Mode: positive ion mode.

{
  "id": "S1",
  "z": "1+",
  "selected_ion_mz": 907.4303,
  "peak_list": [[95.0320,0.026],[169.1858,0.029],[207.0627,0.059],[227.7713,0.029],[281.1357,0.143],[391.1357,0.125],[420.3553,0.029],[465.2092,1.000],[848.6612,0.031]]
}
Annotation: Ion formula probably C44H68NaO18+. Confidence 0.66. Elutes at 4.5 min.
Peak formulas, by exact mass: 465.2092 C22H34NaO9+; 391.1357 C18H24NaO8+; 281.1357 C13H22NaO5+; 207.0627 C9H12NaO4+

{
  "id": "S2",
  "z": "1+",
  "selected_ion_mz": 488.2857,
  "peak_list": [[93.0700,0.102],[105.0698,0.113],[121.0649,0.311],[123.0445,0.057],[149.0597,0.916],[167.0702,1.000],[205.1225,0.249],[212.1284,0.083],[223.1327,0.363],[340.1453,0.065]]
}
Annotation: Likely formula C24H38O9 ([M+NH4]+, ion C24H42NO9+). Confidence 0.73. Elutes at 4.5 min.
Peak formulas, by exact mass: 223.1327 C13H19O3+; 212.1284 C11H18NO3+; 205.1225 C13H17O2+; 167.0702 C9H11O3+; 149.0597 C9H9O2+; 123.0445 C7H7O2+; 121.0649 C8H9O+; 105.0698 C8H9+; 93.0700 C7H9+

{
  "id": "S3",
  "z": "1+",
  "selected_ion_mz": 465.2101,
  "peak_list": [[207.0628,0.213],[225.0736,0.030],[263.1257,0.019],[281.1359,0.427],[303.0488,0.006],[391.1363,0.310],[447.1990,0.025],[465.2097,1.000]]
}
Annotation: Likely formula C22H34O9 ([M+Na]+, ion C22H34NaO9+). Class: Carboxylic acids and derivatives. Confidence 0.90. Elutes at 4.5 min.
Peak formulas, by exact mass: 465.2097 C22H34NaO9+ precursor; 447.1990 C22H32NaO8+ (loss of H2O); 391.1363 C18H24NaO8+ (loss of C4H10O); 281.1359 C13H22NaO5+ (loss of C9H12O4); 263.1257 C13H20NaO4+; 225.0736 C9H14NaO5+; 207.0628 C9H12NaO4+

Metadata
Organism or sample type: Aucuba japonica
MS platform: Orbitrap Fusion
Study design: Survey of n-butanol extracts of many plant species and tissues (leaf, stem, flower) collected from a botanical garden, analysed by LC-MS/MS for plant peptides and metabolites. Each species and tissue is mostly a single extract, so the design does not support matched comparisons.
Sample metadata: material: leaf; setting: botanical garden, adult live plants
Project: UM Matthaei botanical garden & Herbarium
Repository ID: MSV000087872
